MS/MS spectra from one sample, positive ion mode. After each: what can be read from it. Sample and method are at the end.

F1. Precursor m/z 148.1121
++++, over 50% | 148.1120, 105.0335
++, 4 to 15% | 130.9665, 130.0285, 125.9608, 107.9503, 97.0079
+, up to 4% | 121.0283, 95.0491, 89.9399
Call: Ion formula C10H14N+; adduct and structure open. May be an in-source fragment. Retention time: 38 s.

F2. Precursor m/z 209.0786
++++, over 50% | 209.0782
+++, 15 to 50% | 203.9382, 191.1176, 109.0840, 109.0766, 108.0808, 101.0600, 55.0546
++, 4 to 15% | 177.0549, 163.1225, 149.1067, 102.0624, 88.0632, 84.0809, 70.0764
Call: Fragments with one fitting formula: 101.0600 C5H9O2+, 55.0546 C4H7+. No confident formula. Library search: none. Retention time: 40 s.

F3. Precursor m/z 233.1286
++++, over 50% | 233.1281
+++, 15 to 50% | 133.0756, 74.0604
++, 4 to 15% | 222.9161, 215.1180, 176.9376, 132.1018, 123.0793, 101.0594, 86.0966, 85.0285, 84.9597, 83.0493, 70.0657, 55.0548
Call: Ion formula C13H17N2O2+; adduct and structure open. A better scan would help confirm this. Retention time: 41 s.
Peak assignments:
- 55.0548 C4H7+
- 70.0657 C4H8N+
- 74.0604 C3H8NO+
- 83.0493 C5H7O+
- 85.0285 C4H5O2+
- 86.0966 C5H12N+
- 101.0594 C5H9O2+
- 133.0756 C8H9N2+
- 215.1180 C13H15N2O+
- 233.1281 C13H17N2O2+ precursor

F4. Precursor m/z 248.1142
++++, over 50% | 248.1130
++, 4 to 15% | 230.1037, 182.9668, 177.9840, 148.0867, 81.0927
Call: Ion formula probably C11H14N5O2+. Retention time: 43 s.
Candidates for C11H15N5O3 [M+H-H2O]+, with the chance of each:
- Galidesivir, N=c1[nH]cnc2c(C3NC(CO)C(O)C3O)c[nH]c12, p=0.27
- something else, p=0.73
Peak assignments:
- 148.0867 C8H10N3+
- 230.1037 C11H12N5O+
- 248.1130 C11H14N5O2+ precursor

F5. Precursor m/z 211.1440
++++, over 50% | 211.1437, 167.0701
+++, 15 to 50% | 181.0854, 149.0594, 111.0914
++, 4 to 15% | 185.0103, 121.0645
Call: Ion formula C11H19N2O2+; adduct and structure open. A better scan would help confirm this. Retention time: 44 s.

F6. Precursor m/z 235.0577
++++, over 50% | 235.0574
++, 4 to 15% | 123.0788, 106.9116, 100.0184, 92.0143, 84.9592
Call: Ion formula C10H12NaO5+; adduct and structure open. Another ion of the same compound would help confirm this. Retention time: 45 s.

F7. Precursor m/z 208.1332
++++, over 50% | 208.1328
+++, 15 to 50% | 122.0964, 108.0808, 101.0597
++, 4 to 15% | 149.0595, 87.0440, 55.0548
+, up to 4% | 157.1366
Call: Ion formula C12H18NO2+; adduct and structure open. A better scan would help confirm this. Retention time: 49 s.
Peak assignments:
- 55.0548 C4H7+
- 87.0440 C4H7O2+
- 101.0597 C5H9O2+
- 108.0808 C7H10N+
- 122.0964 C8H12N+
- 149.0595 C9H9O2+
- 208.1328 C12H18NO2+ precursor

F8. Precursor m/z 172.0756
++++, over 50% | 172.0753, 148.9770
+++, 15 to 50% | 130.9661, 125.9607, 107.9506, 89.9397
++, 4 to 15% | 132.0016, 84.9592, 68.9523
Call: Ion formula C11H10NO+; adduct and structure open. Another ion of the same compound would help confirm this. Much of the strong signal is not assigned to this ion. Retention time: 50 s.

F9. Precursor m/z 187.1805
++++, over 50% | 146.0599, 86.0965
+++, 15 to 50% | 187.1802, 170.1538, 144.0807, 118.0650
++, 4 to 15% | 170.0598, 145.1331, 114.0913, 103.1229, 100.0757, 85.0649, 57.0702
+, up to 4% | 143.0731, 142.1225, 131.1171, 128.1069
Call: Likely formula C10H22N2O ([M+H]+, ion C10H23N2O+). Retention time: 52 s.

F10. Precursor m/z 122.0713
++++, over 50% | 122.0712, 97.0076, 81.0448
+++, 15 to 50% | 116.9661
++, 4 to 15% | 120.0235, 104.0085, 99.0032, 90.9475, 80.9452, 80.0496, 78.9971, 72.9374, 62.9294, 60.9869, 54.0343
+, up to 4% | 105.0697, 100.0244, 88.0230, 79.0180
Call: Ion formula C6H8N3+; adduct and structure open. Retention time: 53 s.

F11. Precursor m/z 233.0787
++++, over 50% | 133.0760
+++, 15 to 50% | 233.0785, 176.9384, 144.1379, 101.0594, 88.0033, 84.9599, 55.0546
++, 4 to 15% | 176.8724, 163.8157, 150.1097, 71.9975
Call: Reads as inorganic or metal-containing ion. A better scan would help confirm this. Retention time: 53 s.

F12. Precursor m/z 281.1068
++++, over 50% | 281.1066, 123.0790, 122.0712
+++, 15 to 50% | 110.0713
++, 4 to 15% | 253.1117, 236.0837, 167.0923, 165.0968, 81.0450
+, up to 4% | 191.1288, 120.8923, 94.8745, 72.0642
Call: Ion formula probably C12H17N4O2S+. A better scan would help confirm this. Retention time: 58 s.
Candidates, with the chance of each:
- Cc1ncc(Cn2c(C)c(CCO)sc2=O)c(N)n1 as [M+H]+, p=0.27
- Cc1ncc(C[n+]2csc(C(O)CO)c2C)c(N)n1 as [M]+, p=0.03
- something else, p=0.70
Peak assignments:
- 81.0450 C4H5N2+
- 110.0713 C5H8N3+
- 122.0712 C6H8N3+
- 123.0790 C6H9N3+•
- 167.0923 C7H11N4O+
- 191.1288 C10H15N4+
- 253.1117 C11H17N4OS+
- 281.1066 C12H17N4O2S+ precursor

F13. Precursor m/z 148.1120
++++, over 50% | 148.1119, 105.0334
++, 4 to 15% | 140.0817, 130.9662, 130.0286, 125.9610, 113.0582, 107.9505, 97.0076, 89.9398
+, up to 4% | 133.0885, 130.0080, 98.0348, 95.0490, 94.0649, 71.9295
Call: Ion formula probably C10H14N+. May be an in-source fragment. Much of the strong signal is not assigned to this ion. Retention time: 61 s.

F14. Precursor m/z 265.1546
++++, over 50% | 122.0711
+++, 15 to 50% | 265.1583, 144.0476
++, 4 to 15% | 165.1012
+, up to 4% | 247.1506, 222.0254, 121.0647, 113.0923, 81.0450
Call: Ion formula C14H21N2O3+; adduct and structure open. A better scan would help confirm this. Retention time: 63 s.

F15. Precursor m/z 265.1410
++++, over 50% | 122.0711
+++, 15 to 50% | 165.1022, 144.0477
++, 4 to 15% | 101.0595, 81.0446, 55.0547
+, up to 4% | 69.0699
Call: Fragments with one fitting formula: 122.0711 C6H8N3+, 101.0595 C5H9O2+. Candidate ion formulas, none certain: C11H17N6O2+, score 0.11. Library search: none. Retention time: 65 s.

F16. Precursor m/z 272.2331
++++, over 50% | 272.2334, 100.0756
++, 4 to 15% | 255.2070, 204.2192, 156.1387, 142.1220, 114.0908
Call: Ion formula C14H30N3O2+; adduct and structure open. A better scan would help confirm this. Retention time: 66 s.
Peak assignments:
- 100.0756 C5H10NO+
- 114.0908 C6H12NO+
- 142.1220 C8H16NO+
- 156.1387 C9H18NO+
- 255.2070 C14H27N2O2+
- 272.2334 C14H30N3O2+ precursor

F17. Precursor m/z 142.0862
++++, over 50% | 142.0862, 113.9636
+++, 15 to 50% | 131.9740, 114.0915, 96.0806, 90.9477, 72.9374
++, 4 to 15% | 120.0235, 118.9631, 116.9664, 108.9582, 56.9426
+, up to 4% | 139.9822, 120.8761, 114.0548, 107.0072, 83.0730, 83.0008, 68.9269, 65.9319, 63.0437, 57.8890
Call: Ion formula probably C7H12NO2+. Much of the strong signal is not assigned to this ion. Retention time: 68 s.

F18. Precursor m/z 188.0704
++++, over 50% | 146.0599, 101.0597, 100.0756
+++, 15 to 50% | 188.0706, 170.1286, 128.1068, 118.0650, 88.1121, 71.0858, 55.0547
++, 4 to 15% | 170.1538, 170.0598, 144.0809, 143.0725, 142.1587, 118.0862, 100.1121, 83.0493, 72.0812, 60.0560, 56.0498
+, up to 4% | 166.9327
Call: Ion formula C11H10NO2+; adduct and structure open. Retention time: 73 s.

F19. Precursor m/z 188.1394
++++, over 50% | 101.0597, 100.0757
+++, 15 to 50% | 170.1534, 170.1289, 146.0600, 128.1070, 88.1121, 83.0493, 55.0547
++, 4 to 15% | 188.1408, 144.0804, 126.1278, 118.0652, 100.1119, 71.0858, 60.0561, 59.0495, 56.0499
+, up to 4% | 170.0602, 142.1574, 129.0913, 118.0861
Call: Likely formula C8H17N3O2 ([M+H]+, ion C8H18N3O2+). Retention time: 75 s.
Peak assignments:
- 55.0547 C4H7+
- 56.0499 C3H6N+
- 59.0495 C3H7O+
- 71.0858 C5H11+
- 83.0493 C5H7O+
- 88.1121 C5H14N+
- 100.0757 C5H10NO+
- 100.1119 C6H14N+
- 101.0597 C5H9O2+
- 128.1070 C7H14NO+
- 170.1289 C8H16N3O+
- 188.1408 C8H18N3O2+ precursor

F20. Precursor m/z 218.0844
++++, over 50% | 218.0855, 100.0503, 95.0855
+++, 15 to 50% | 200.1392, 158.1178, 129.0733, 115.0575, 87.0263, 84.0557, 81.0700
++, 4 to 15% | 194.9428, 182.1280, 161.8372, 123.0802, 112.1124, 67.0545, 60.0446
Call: Likely formula C9H15NO3S ([M+H]+, ion C9H16NO3S+). Retention time: 84 s.
Peak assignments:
- 60.0446 C2H6NO+
- 67.0545 C5H7+
- 81.0700 C6H9+
- 87.0263 C4H7S+
- 95.0855 C7H11+
- 112.1124 C7H14N+
- 115.0575 C6H11S+
- 123.0802 C8H11O+
- 129.0733 C7H13S+
- 158.1178 C8H16NO2+
- 218.0855 C9H16NO3S+ precursor

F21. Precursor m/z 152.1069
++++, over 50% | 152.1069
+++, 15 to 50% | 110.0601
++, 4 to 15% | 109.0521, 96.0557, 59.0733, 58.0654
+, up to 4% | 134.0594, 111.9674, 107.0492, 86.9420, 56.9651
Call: [M+H]+ of C9H13NO; a weak lead is 4-(propylamino)phenol, CCCNc1ccc(O)cc1 or something close to it. This structure is predicted, not taken from a compound database. Retention time: 88 s.
Candidates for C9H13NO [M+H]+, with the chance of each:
- 4-(propylamino)phenol, CCCNc1ccc(O)cc1 (in silico), p=0.51
- something else, p=0.49
Peak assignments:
- 58.0654 C3H8N+
- 107.0492 C7H7O+
- 109.0521 C6H7NO+•
- 110.0601 C6H8NO+
- 152.1069 C9H14NO+ precursor

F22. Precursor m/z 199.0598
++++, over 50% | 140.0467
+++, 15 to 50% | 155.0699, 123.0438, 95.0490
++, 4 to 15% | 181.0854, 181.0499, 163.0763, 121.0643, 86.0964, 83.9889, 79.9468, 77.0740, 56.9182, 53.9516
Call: Mass differences fit CO2 to 155.0699. Fragments with one fitting formula: 155.0699 C8H11O3+, 123.0438 C7H7O2+, 121.0643 C8H9O+, 95.0490 C6H7O+. No confident formula. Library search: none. Retention time: 88 s.

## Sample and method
Source given for the study: environmental samples
Acquired on: Q Exactive
Method: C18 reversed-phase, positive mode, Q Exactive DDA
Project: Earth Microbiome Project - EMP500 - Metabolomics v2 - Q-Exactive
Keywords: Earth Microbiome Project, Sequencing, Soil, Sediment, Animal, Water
